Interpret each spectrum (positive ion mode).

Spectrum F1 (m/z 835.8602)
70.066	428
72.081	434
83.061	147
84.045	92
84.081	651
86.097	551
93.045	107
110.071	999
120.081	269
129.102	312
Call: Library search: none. No confident formula. Fragments with one fitting formula: 120.081 C8H10N+, 110.071 C5H8N3+, 93.045 C5H5N2+, 86.097 C5H12N+, 84.081 C5H10N+, 84.045 C4H6NO+, 83.061 C4H7N2+, 72.081 C4H10N+, 70.066 C4H8N+. Often a marker: 120.081 (phenylalanine immonium), 110.071 (histidine immonium), 86.097 (leucine or isoleucine immonium); isomers are possible. It comes off at 359 s.

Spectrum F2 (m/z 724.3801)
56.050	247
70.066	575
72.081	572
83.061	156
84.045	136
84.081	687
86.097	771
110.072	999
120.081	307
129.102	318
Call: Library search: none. No confident formula. Fragments with one fitting formula: 120.081 C8H10N+, 110.072 C5H8N3+, 86.097 C5H12N+, 84.081 C5H10N+, 84.045 C4H6NO+, 83.061 C4H7N2+, 72.081 C4H10N+, 70.066 C4H8N+, 56.050 C3H6N+. Often a marker: 120.081 (phenylalanine immonium), 110.072 (histidine immonium), 86.097 (leucine or isoleucine immonium); isomers are possible. It comes off at 359 s.

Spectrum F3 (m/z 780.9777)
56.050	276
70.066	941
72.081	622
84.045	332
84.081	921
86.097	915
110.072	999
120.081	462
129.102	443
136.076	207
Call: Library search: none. No confident formula. Fragments with one fitting formula: 120.081 C8H10N+, 110.072 C5H8N3+, 86.097 C5H12N+, 84.081 C5H10N+, 84.045 C4H6NO+, 72.081 C4H10N+, 70.066 C4H8N+, 56.050 C3H6N+. Often a marker: 120.081 (phenylalanine immonium), 110.072 (histidine immonium), 86.097 (leucine or isoleucine immonium); isomers are possible. It comes off at 359 s.

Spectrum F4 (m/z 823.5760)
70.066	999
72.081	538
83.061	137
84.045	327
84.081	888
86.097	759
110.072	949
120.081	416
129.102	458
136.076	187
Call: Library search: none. No confident formula. Fragments with one fitting formula: 120.081 C8H10N+, 110.072 C5H8N3+, 86.097 C5H12N+, 84.081 C5H10N+, 84.045 C4H6NO+, 83.061 C4H7N2+, 72.081 C4H10N+, 70.066 C4H8N+. Often a marker: 120.081 (phenylalanine immonium), 110.072 (histidine immonium), 86.097 (leucine or isoleucine immonium); isomers are possible. It comes off at 359 s.

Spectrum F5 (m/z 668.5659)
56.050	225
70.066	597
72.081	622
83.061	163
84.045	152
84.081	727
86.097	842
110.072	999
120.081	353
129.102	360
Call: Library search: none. No confident formula. Fragments with one fitting formula: 120.081 C8H10N+, 110.072 C5H8N3+, 86.097 C5H12N+, 84.081 C5H10N+, 84.045 C4H6NO+, 83.061 C4H7N2+, 72.081 C4H10N+, 70.066 C4H8N+, 56.050 C3H6N+. Often a marker: 120.081 (phenylalanine immonium), 110.072 (histidine immonium), 86.097 (leucine or isoleucine immonium); isomers are possible. It comes off at 360 s.

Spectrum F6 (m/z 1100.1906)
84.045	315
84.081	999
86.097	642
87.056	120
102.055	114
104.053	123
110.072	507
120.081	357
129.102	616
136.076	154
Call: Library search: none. No confident formula. Fragments with one fitting formula: 120.081 C8H10N+, 110.072 C5H8N3+, 102.055 C4H8NO2+, 87.056 C3H7N2O+, 86.097 C5H12N+, 84.081 C5H10N+, 84.045 C4H6NO+. Often a marker: 120.081 (phenylalanine immonium), 110.072 (histidine immonium), 86.097 (leucine or isoleucine immonium); isomers are possible. It comes off at 360 s.

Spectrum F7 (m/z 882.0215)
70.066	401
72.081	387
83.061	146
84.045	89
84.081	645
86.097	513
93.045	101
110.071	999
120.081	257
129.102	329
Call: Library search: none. No confident formula. Fragments with one fitting formula: 120.081 C8H10N+, 110.071 C5H8N3+, 93.045 C5H5N2+, 86.097 C5H12N+, 84.081 C5H10N+, 84.045 C4H6NO+, 83.061 C4H7N2+, 72.081 C4H10N+, 70.066 C4H8N+. Often a marker: 120.081 (phenylalanine immonium), 110.071 (histidine immonium), 86.097 (leucine or isoleucine immonium); isomers are possible. It comes off at 360 s.

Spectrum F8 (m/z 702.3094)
56.050	259	C3H6N+
70.066	993	C4H8N+
72.081	579	C4H10N+
84.045	297	C4H6NO+
84.081	900	C5H10N+
86.097	971	C5H12N+
110.072	999	C5H8N3+
120.081	468	C8H10N+
129.102	451	C6H13N2O+
136.076	228	C8H10NO+
Call: Best ion formula, uncertain: C41H44N5O4S+. It comes off at 361 s.

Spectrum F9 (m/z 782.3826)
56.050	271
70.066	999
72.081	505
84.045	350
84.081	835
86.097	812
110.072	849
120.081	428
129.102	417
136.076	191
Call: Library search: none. No confident formula. Fragments with one fitting formula: 120.081 C8H10N+, 110.072 C5H8N3+, 86.097 C5H12N+, 84.081 C5H10N+, 84.045 C4H6NO+, 72.081 C4H10N+, 70.066 C4H8N+, 56.050 C3H6N+. Often a marker: 120.081 (phenylalanine immonium), 110.072 (histidine immonium), 84.081 (lysine or pipecolate immonium); isomers are possible. It comes off at 361 s.

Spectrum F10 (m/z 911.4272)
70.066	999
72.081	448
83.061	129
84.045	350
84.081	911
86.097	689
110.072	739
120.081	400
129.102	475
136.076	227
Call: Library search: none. No confident formula. Fragments with one fitting formula: 120.081 C8H10N+, 110.072 C5H8N3+, 86.097 C5H12N+, 84.081 C5H10N+, 84.045 C4H6NO+, 83.061 C4H7N2+, 72.081 C4H10N+, 70.066 C4H8N+. Often a marker: 120.081 (phenylalanine immonium), 110.072 (histidine immonium), 86.097 (leucine or isoleucine immonium); isomers are possible. It comes off at 362 s.

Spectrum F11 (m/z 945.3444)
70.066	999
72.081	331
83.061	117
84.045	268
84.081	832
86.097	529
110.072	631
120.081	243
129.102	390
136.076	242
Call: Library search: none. No confident formula. Fragments with one fitting formula: 120.081 C8H10N+, 110.072 C5H8N3+, 86.097 C5H12N+, 84.081 C5H10N+, 84.045 C4H6NO+, 83.061 C4H7N2+, 72.081 C4H10N+, 70.066 C4H8N+. Often a marker: 120.081 (phenylalanine immonium), 110.072 (histidine immonium), 86.097 (leucine or isoleucine immonium); isomers are possible. It comes off at 362 s.

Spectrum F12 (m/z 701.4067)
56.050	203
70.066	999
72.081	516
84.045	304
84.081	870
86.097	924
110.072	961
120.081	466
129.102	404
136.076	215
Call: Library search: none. Ranked ion formulas (unconfirmed): C41H54FN4O5+ (100% of fragment height). Fragments with one fitting formula: 120.081 C8H10N+, 110.072 C5H8N3+, 86.097 C5H12N+, 84.081 C5H10N+, 84.045 C4H6NO+, 72.081 C4H10N+, 70.066 C4H8N+, 56.050 C3H6N+. Often a marker: 120.081 (phenylalanine immonium), 110.072 (histidine immonium), 86.097 (leucine or isoleucine immonium); isomers are possible. It comes off at 363 s.

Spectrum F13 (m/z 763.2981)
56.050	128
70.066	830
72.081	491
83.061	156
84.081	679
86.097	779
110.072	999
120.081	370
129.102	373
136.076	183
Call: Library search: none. No confident formula. Fragments with one fitting formula: 120.081 C8H10N+, 110.072 C5H8N3+, 86.097 C5H12N+, 84.081 C5H10N+, 83.061 C4H7N2+, 72.081 C4H10N+, 70.066 C4H8N+, 56.050 C3H6N+. Often a marker: 120.081 (phenylalanine immonium), 110.072 (histidine immonium), 86.097 (leucine or isoleucine immonium); isomers are possible. It comes off at 365 s.

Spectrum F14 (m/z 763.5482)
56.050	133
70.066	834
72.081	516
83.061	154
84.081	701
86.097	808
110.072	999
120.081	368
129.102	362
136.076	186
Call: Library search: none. No confident formula. Fragments with one fitting formula: 120.081 C8H10N+, 110.072 C5H8N3+, 86.097 C5H12N+, 84.081 C5H10N+, 83.061 C4H7N2+, 72.081 C4H10N+, 70.066 C4H8N+, 56.050 C3H6N+. Often a marker: 120.081 (phenylalanine immonium), 110.072 (histidine immonium), 86.097 (leucine or isoleucine immonium); isomers are possible. It comes off at 365 s.

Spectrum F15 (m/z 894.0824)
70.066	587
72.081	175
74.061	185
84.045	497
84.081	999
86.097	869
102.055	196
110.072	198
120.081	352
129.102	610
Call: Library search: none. No confident formula. Fragments with one fitting formula: 120.081 C8H10N+, 110.072 C5H8N3+, 102.055 C4H8NO2+, 86.097 C5H12N+, 84.081 C5H10N+, 84.045 C4H6NO+, 74.061 C3H8NO+, 72.081 C4H10N+, 70.066 C4H8N+. Often a marker: 120.081 (phenylalanine immonium), 110.072 (histidine immonium), 86.097 (leucine or isoleucine immonium); isomers are possible. It comes off at 368 s.

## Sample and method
Organism: Golden Syrian hamster
Mass spectrometer: Q Exactive Plus
Method: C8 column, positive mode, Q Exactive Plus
Treatment: antibiotics
Health: infected with Leishmania donovani
Material: gut
Dataset: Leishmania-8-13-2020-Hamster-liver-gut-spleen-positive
